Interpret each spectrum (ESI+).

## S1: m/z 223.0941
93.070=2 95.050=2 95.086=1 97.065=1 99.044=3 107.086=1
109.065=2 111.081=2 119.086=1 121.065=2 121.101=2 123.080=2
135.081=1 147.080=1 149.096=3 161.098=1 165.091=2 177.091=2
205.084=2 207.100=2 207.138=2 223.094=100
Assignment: Mass differences fit H2O to 205.084. Fragments with one fitting formula: 121.101 C9H13+, 111.081 C7H11O+, 109.065 C7H9O+, 107.086 C8H11+, 99.044 C5H7O2+, 97.065 C6H9O+, 95.086 C7H11+, 95.050 C6H7O+, 93.070 C7H9+. RT 95 s.

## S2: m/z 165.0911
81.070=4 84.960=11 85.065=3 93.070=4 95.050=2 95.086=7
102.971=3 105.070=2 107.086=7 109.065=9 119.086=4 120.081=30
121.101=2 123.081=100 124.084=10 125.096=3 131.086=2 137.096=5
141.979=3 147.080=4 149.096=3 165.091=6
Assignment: Fragments with one fitting formula: 137.096 C9H13O+, 120.081 C8H10N+, 109.065 C7H9O+, 107.086 C8H11+, 95.086 C7H11+. RT 85 s.

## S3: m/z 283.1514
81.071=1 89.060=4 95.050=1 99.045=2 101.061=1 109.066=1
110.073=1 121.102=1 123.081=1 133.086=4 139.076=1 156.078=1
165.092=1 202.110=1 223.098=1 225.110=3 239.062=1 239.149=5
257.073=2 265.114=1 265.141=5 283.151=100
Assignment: Tentative composition C13H24NaO5+. This scan alone may not settle the call. RT 86 s.

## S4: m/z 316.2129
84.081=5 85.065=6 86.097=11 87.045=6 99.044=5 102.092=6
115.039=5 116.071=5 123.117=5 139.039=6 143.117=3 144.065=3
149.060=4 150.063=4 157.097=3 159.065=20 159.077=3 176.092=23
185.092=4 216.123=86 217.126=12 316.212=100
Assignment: Tentatively COC(=O)CCC(=O)OCCN1C(C)(C)CC(O)CC1(C)C (C16H29NO5, [M+H]+). Estimated probability 0.62. RT 90 s.
Peak formulas, by exact mass: 316.212: C16H30NO5+ precursor | 216.123: C10H18NO4+ | 176.092: C7H14NO4+ | 159.065: C7H11O4+ | 149.060: C9H9O2+ | 139.039: C7H7O3+ | 123.117: C9H15+ | 116.071: C5H10NO2+ | 115.039: C5H7O3+ | 102.092: C5H12NO+ | 99.044: C5H7O2+ | 87.045: C4H7O2+ | 86.097: C5H12N+ | 85.065: C5H9O+ | 84.081: C5H10N+
Structure candidates for C16H29NO5 [M+H]+, most likely first: COC(=O)CCC(=O)OCCN1C(C)(C)CC(O)CC1(C)C: 0.62 | C=C(CC(=O)OC)OOCCN1C(C)(C)CC(O)CC1(C)C: 0.06 | COC(=O)CCC(=O)OCCN1C(C)(C)CCC(O)C1(C)C: 0.03 | something else: 0.29

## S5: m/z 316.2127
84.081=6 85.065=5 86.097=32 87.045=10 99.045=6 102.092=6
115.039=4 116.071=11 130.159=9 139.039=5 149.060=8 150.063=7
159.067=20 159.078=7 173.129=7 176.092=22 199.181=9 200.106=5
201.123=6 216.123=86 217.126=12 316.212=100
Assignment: Likely formula C16H29NO5 ([M+H]+, ion C16H30NO5+). Estimated probability 0.75. RT 84 s.
Peak formulas, by exact mass: 316.212: C16H30NO5+ precursor | 216.123: C10H18NO4+ | 176.092: C7H14NO4+ | 149.060: C9H9O2+ | 139.039: C7H7O3+ | 130.159: C8H20N+ | 116.071: C5H10NO2+ | 115.039: C5H7O3+ | 102.092: C5H12NO+ | 99.045: C5H7O2+ | 87.045: C4H7O2+ | 86.097: C5H12N+ | 85.065: C5H9O+ | 84.081: C5H10N+

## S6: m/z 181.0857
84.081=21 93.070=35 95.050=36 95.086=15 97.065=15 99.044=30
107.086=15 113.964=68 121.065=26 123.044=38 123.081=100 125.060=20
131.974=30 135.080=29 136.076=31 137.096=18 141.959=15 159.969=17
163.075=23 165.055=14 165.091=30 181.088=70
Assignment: Mass differences fit H2O to 163.075, CO2 to 137.096, CH2O2 to 135.080, C2H4O2 to 121.065. Fragments with one fitting formula: 135.080 C9H11O+, 125.060 C7H9O2+, 123.044 C7H7O2+, 121.065 C8H9O+, 107.086 C8H11+, 99.044 C5H7O2+, 97.065 C6H9O+, 95.086 C7H11+, 95.050 C6H7O+, 93.070 C7H9+. RT 82 s.

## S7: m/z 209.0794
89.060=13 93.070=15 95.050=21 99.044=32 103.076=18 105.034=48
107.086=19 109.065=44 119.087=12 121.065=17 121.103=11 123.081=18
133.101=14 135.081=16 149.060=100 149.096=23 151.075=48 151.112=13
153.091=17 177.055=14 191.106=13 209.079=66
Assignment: Tentative composition C9H14NaO4+. This ion alone may not settle the call. Estimated probability 0.63. RT 79 s.
Peak formulas, by exact mass: 209.079: C9H14NaO4+ precursor | 151.075: C9H11O2+ loss of H3NaO2 | 149.060: C9H9O2+ loss of H5NaO2 | 135.081: C9H11O+ loss of H3NaO3 | 121.065: C8H9O+ loss of CH5NaO3 | 109.065: C7H9O+ | 107.086: C8H11+ | 105.034: C7H5O+ | 103.076: C5H11O2+ | 99.044: C5H7O2+ | 95.050: C6H7O+ | 93.070: C7H9+ | 89.060: C4H9O2+

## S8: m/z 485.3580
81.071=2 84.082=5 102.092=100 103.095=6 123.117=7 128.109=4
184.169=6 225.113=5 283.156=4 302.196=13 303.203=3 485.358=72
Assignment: Likely CC1(C)CC(OC(=O)CCC(=O)OC2CC(C)(C)N(CCO)C(C)(C)C2)CC(C)(C)N1CCO (C26H48N2O6, [M+H]+). Class: Piperidines. Estimated probability 0.72. RT 91 s.
Peak formulas, by exact mass: 485.358: C26H49N2O6+ precursor | 302.196: C15H28NO5+ from *OC(=O)CCC(=O)OC1CC(C)(C)N(CCO)C(C)(C)C1 | 225.113: C12H17O4+ | 184.169: C11H22NO+ from *C1CC(C)(C)N(CCO)C(C)(C)C1 | 123.117: C9H15+ | 102.092: C5H12NO+
Structure candidates for C26H48N2O6 [M+H]+, most likely first: CC1(C)CC(OC(=O)CCC(=O)OC2CC(C)(C)N(CCO)C(C)(C)C2)CC(C)(C)N1CCO: 0.72 | CCON1C(C)(C)CC(OC(=O)CCC(=O)OC2CC(C)(C)N(OCC)C(C)(C)C2)CC1(C)C: 0.04 | something else: 0.24

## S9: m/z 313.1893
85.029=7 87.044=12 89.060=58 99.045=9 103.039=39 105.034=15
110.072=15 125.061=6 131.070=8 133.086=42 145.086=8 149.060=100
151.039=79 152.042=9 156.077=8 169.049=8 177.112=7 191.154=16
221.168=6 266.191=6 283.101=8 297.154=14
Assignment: Fragments with one fitting formula: 133.086 C6H13O3+, 103.039 C4H7O3+, 99.045 C5H7O2+, 89.060 C4H9O2+, 87.044 C4H7O2+, 85.029 C4H5O2+. RT 97 s.

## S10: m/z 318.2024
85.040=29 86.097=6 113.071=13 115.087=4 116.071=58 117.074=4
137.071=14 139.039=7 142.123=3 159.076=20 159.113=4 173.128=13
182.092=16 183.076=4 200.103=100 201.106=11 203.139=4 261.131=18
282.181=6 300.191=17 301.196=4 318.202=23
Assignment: Tentative composition C14H28N3O5+. Estimated probability 0.61. RT 101 s.
Peak formulas, by exact mass: 318.202: C14H28N3O5+ precursor | 300.191: C14H26N3O4+ loss of H2O | 282.181: C14H24N3O3+ loss of 2 H2O | 203.139: C9H19N2O3+ | 200.103: C8H14N3O3+ | 173.128: C8H17N2O2+ | 159.076: C6H11N2O3+ | 139.039: C7H7O3+ | 137.071: C7H9N2O+ | 116.071: C5H10NO2+ | 115.087: C5H11N2O+ | 113.071: C5H9N2O+ | 86.097: C5H12N+ | 85.040: C3H5N2O+

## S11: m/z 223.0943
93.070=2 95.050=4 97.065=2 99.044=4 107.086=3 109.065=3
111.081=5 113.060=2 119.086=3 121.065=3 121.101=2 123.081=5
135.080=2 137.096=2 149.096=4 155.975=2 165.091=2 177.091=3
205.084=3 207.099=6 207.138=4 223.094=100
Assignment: Tentative composition C10H16NaO4+. Estimated probability 0.69. RT 89 s.
Peak formulas, by exact mass: 223.094: C10H16NaO4+ precursor | 205.084: C10H14NaO3+ loss of H2O | 165.091: C10H13O2+ loss of H3NaO2 | 149.096: C10H13O+ loss of H3NaO3 | 137.096: C9H13O+ loss of CH3NaO3 | 135.080: C9H11O+ loss of CH5NaO3 | 121.101: C9H13+ | 121.065: C8H9O+ | 119.086: C9H11+ | 113.060: C6H9O2+ | 111.081: C7H11O+ | 109.065: C7H9O+ | 107.086: C8H11+ | 99.044: C5H7O2+ | 97.065: C6H9O+ | 95.050: C6H7O+ | 93.070: C7H9+

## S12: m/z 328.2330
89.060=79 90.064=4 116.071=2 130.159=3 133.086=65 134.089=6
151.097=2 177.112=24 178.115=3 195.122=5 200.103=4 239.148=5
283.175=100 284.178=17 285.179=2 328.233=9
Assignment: Tentatively CCOCCOCCOCCOCCOCCOCCO (C14H30O7, [M+NH4]+). Class: Organooxygen compounds. Estimated probability 0.62. RT 93 s.
Peak formulas, by exact mass: 328.233: C14H34NO7+ precursor | 283.175: C12H27O7+ loss of C2H7N | 239.148: C10H23O6+ loss of C4H11NO | 195.122: C8H19O5+ | 177.112: C8H17O4+ | 133.086: C6H13O3+ | 89.060: C4H9O2+
Structure candidates for C14H30O7 [M+NH4]+, most likely first: CCOCCOCCOCCOCCOCCOCCO: 0.62 | something else: 0.38

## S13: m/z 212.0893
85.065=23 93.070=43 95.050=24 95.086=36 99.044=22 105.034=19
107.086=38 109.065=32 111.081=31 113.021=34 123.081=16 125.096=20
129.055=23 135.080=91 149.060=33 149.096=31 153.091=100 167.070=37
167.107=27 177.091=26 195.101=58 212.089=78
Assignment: Tentative composition C8H15NNaO4+. Estimated probability 0.56. RT 100 s.
Peak formulas, by exact mass: 212.089: C8H15NNaO4+ precursor | 129.055: C6H9O3+ loss of C2H6NNaO | 125.096: C8H13O+ loss of H2NNaO3 | 113.021: C3H6NaO3+ loss of C5H9NO | 111.081: C7H11O+ | 109.065: C7H9O+ | 107.086: C8H11+ | 105.034: C7H5O+ | 99.044: C5H7O2+ | 95.086: C7H11+ | 95.050: C6H7O+ | 93.070: C7H9+ | 85.065: C5H9O+
Structure candidates for C8H15NO4 [M+Na]+, most likely first: N-Lactoyl-valine (N-Lac-Val), CC(O)C(=O)NC(C(=O)O)C(C)C: 0.17 | something else: 0.83

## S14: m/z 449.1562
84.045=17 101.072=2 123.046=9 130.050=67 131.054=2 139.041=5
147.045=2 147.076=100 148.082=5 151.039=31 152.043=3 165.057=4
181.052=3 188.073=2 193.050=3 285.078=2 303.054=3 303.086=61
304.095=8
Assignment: Likely formula C21H24N2O9 ([M+H]+, ion C21H25N2O9+). Estimated probability 0.88. RT 80 s.
Peak formulas, by exact mass: 303.086: C16H15O6+ | 151.039: C8H7O3+ | 147.076: C5H11N2O3+ | 130.050: C5H8NO3+ | 84.045: C4H6NO+
Structure candidates for C21H24N2O9 [M+H]+, most likely first: NC(=O)CCC(NCc1c(O)cc(O)c2c1OC(c1ccc(O)c(O)c1)C(O)C2)C(=O)O (in silico): 0.15 | something else: 0.85

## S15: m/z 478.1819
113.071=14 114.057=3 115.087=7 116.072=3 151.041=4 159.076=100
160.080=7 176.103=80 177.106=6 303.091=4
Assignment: Fragments with one fitting formula: 159.076 C6H11N2O3+, 115.087 C5H11N2O+, 113.071 C5H9N2O+. RT 87 s.

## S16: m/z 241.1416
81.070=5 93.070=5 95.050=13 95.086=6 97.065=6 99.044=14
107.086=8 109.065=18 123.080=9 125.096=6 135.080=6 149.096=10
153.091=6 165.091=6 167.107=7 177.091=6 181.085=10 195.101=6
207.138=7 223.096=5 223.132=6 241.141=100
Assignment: Mass differences fit H2O to 223.132. Fragments with one fitting formula: 149.096 C10H13O+, 135.080 C9H11O+, 125.096 C8H13O+. RT 103 s.

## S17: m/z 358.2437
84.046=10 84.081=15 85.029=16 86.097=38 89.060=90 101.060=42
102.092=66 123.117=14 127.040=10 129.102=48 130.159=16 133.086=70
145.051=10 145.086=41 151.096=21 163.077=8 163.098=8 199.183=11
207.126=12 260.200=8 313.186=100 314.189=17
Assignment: Tentative composition C15H36NO8+. This scan alone may not settle the call. Estimated probability 0.66. RT 84 s.
Peak formulas, by exact mass: 313.186: C13H29O8+ loss of C2H7N | 151.096: C6H15O4+ | 145.086: C7H13O3+ | 133.086: C6H13O3+ | 123.117: C9H15+ | 101.060: C5H9O2+ | 89.060: C4H9O2+ | 85.029: C4H5O2+

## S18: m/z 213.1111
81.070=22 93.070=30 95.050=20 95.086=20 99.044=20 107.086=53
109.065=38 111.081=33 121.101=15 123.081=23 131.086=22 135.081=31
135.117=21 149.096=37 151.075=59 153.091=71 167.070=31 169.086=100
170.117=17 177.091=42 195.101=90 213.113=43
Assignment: Tentative composition C11H17O4+. This scan alone may not settle the call. Estimated probability 0.77. RT 88 s.
Peak formulas, by exact mass: 213.113: C11H17O4+ precursor | 195.101: C11H15O3+ loss of H2O | 177.091: C11H13O2+ loss of 2 H2O | 169.086: C9H13O3+ loss of C2H4O | 167.070: C9H11O3+ loss of C2H6O | 153.091: C9H13O2+ loss of C2H4O2 | 151.075: C9H11O2+ loss of C2H6O2 | 149.096: C10H13O+ loss of CH2O2 + H2O | 135.117: C10H15+ loss of CH2O4 | 135.081: C9H11O+ loss of C2H6O3 | 131.086: C10H11+ loss of CH6O4 | 121.101: C9H13+ loss of C2H4O4 | 111.081: C7H11O+ | 109.065: C7H9O+ | 107.086: C8H11+ | 99.044: C5H7O2+ | 95.086: C7H11+ | 95.050: C6H7O+ | 93.070: C7H9+ | 81.070: C6H9+

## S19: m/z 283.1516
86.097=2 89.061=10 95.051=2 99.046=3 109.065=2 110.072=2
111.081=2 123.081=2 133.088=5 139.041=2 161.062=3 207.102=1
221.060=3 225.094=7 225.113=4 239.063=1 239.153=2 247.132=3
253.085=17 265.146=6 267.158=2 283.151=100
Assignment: Fragments with one fitting formula: 111.081 C7H11O+, 86.097 C5H12N+. RT 102 s.

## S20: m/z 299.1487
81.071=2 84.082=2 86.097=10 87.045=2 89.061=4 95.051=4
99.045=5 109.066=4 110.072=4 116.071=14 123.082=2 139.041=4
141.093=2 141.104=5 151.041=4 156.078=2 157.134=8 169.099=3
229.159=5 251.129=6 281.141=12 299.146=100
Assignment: Tentative composition C14H20N4NaO2+. This ion alone may not settle the call. RT 84 s.

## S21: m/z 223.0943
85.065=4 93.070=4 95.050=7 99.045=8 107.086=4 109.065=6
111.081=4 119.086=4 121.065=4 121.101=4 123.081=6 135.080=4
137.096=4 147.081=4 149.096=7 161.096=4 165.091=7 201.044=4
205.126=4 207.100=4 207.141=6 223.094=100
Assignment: Fragments with one fitting formula: 137.096 C9H13O+, 121.101 C9H13+, 111.081 C7H11O+, 109.065 C7H9O+, 107.086 C8H11+, 99.045 C5H7O2+, 95.050 C6H7O+, 93.070 C7H9+, 85.065 C5H9O+. RT 101 s.

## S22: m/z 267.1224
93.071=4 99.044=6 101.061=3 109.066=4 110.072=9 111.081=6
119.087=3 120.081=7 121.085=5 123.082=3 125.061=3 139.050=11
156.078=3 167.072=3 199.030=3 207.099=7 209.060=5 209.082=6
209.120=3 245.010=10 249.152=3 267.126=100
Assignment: Fragments with one fitting formula: 125.061 C7H9O2+, 120.081 C8H10N+, 111.081 C7H11O+, 99.044 C5H7O2+. RT 85 s.

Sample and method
Listed for the study as a whole: Homo sapiens, environmental samples
Instrument: Orbitrap (Q-Exactive)
Preparation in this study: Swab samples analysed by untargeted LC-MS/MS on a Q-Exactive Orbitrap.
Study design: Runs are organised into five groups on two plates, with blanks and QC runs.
This injection: material: swab
Accession: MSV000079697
